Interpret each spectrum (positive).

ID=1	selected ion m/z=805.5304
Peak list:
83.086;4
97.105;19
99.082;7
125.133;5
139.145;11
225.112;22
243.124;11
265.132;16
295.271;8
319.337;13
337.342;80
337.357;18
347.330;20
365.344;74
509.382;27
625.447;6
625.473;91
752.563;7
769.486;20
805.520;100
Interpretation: Losses from the precursor: C6H12O6 to 625.473. By mass alone: 125.133 C9H17+. Retention 9.1 min.

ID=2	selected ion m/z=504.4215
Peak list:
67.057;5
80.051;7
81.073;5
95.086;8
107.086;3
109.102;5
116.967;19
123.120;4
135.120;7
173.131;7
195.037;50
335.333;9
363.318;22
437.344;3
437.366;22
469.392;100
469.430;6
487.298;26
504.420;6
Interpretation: By mass alone: 109.102 C8H13+, 95.086 C7H11+, 80.051 C5H6N+. Retention 9.5 min.

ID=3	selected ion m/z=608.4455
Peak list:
95.088;3
109.103;4
135.117;5 C10H15+
145.099;2
151.113;3
157.101;4 C12H13+
159.119;5 C12H15+
175.149;3
189.163;3
199.143;4
229.166;4
271.209;5 C19H27O+
275.263;3
284.296;6 C18H38NO+
293.205;8
293.225;4 C22H29+
293.284;5 C20H37O+
295.232;3
298.309;24 C19H40NO+
299.314;33
310.315;16
311.319;12
351.237;3
393.338;6 C25H45O3+
393.356;15
407.370;3
411.346;8 C25H47O4+
411.362;31 C29H47O+
429.372;100 C29H49O2+
554.479;2
590.406;3
590.481;10
590.523;3
591.422;7 C35H59O7+
591.463;2
608.454;12 C35H62NO7+ (precursor)
Interpretation: Best ion formula, uncertain: C35H62NO7+. This scan alone may not settle the call. Retention 9.5 min.

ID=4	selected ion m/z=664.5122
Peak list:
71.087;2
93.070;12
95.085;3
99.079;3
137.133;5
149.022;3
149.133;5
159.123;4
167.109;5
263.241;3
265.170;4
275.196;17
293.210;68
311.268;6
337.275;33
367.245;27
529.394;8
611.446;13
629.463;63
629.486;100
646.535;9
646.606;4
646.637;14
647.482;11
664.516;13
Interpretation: By mass alone: 149.133 C11H17+, 137.133 C10H17+, 93.070 C7H9+. Retention 9.6 min.

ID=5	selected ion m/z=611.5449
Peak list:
109.101;3
147.117;2
161.128;3
263.247;2
279.237;2
280.267;5 C18H34NO+
282.281;4
298.273;3
304.260;8 C18H35NNaO+
330.175;7
330.277;100
423.319;4
576.403;5
593.496;2
Interpretation: Best ion formula, uncertain: C38H72N2NaO2+. This ion alone may not settle the call. Retention 9.0 min.

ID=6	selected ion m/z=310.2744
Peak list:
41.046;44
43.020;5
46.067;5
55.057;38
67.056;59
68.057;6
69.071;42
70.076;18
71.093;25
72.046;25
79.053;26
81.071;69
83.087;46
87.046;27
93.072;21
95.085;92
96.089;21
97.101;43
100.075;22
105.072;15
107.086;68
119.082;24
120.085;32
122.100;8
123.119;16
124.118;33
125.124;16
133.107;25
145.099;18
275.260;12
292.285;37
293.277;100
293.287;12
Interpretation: Composition C19H36NO2+; not identified further. Much of the strong signal is not assigned to this ion. Retention 9.0 min.

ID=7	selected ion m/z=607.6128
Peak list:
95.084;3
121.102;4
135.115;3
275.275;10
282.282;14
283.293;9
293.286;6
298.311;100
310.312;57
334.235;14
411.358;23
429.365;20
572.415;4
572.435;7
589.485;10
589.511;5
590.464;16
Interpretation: Candidate ion formulas, none certain: C39H79N2O2+ 0.17. Retention 9.5 min.

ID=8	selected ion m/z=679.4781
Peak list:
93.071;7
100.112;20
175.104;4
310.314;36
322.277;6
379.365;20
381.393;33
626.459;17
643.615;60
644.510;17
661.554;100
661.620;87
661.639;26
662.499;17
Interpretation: By mass alone: 100.112 C6H14N+, 93.071 C7H9+. Retention 9.5 min.

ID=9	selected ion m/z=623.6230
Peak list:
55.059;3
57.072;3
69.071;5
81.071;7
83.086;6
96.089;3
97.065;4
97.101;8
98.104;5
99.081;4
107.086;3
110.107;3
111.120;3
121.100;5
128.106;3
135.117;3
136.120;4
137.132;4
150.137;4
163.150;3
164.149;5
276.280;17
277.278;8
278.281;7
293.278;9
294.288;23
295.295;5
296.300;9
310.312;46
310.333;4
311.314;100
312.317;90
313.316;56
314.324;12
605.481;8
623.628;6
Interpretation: Possibly a dimer of the ion at 312.317. By mass alone: 97.101 C7H13+, 83.086 C6H11+, 81.071 C6H9+. Retention 9.4 min.

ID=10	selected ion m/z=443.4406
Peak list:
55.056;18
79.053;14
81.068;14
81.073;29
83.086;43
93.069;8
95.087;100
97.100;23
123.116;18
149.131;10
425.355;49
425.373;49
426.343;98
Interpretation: By mass alone: 95.087 C7H11+, 83.086 C6H11+. Retention 9.6 min.

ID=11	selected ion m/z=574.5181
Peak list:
57.070;4
81.072;2
95.087;4
97.098;5
107.085;3
114.090;3
121.105;2
125.132;2
135.117;3
163.149;2
247.243;12 C18H31+
247.254;3
265.255;9 C18H33O+
282.282;100 C18H36NO+
293.215;3
301.167;5
304.263;2
305.276;2
521.375;10
539.398;29
556.475;3
Interpretation: Best ion formula, uncertain: C37H68NO3+. This spectrum alone may not be enough to confirm it. Retention 9.0 min.

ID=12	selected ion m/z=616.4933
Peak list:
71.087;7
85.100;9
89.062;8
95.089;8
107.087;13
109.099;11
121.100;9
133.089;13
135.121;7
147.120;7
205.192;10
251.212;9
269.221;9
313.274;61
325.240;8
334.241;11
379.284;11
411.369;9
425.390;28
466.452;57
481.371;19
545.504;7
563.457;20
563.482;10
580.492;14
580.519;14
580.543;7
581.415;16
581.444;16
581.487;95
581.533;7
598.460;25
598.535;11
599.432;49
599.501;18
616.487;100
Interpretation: Losses from the precursor: HCl to 580.519. By mass alone: 107.087 C8H11+, 85.100 C6H13+, 71.087 C5H11+. Retention 9.7 min.

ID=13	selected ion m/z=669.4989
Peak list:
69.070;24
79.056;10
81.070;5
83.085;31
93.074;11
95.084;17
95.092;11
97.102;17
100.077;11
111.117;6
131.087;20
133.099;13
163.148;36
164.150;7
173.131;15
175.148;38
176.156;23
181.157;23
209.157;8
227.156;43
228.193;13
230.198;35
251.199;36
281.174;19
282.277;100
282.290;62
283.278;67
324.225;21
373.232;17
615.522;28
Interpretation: By mass alone: 111.117 C8H15+, 100.077 C5H10NO+, 97.102 C7H13+, 83.085 C6H11+, 69.070 C5H9+. Retention 9.0 min.

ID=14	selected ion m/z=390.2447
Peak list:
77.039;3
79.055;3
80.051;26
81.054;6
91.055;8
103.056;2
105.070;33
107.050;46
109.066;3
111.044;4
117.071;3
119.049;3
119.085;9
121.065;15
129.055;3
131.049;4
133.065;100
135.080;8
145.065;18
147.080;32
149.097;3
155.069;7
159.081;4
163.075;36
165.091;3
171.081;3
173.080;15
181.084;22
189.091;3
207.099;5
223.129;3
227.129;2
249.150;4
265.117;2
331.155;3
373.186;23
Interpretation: Candidate ion formulas, none certain: C19H36NO7+ 0.11. By mass alone: 105.070 C8H9+, 80.051 C5H6N+. Retention 9.4 min.

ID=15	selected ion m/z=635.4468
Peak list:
117.040;2
145.029;16 C9H5O2+
177.055;100 C10H9O3+
251.085;3
352.260;4
423.362;3
617.436;50
617.478;5
635.452;19 C37H63O8+ (precursor)
Interpretation: Tentatively COc1cc(C=CC(=O)OCCCCCCCCCCCCCCCCCCCCCCCC(=O)OCC(O)CO)ccc1O or a related isomer (C37H62O8, [M+H]+). Class: Cinnamic acids and derivatives. Retention 9.6 min.
Candidates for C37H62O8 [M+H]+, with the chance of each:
- COc1cc(C=CC(=O)OCCCCCCCCCCCCCCCCCCCCCCCC(=O)OCC(O)CO)ccc1O (0.36)
- COc1cc(C=CC(=O)OCC(O)COC(=O)CCCCCCCCCCCCCCCCCCCCCCCO)ccc1O (in silico) (0.04)
- none of these (0.60)

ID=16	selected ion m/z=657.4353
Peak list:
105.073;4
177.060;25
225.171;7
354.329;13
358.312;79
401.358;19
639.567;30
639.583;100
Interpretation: Composition C37H62NaO8+; not identified further. This ion alone may not settle the call. Retention 9.6 min.

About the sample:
Source given for the study: unidentified soil organisms
Acquired on: TripleTOF 5600
This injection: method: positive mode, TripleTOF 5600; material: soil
Data set: Nitrogen deposition soil samples
Keywords: untargeted soil metabolomics
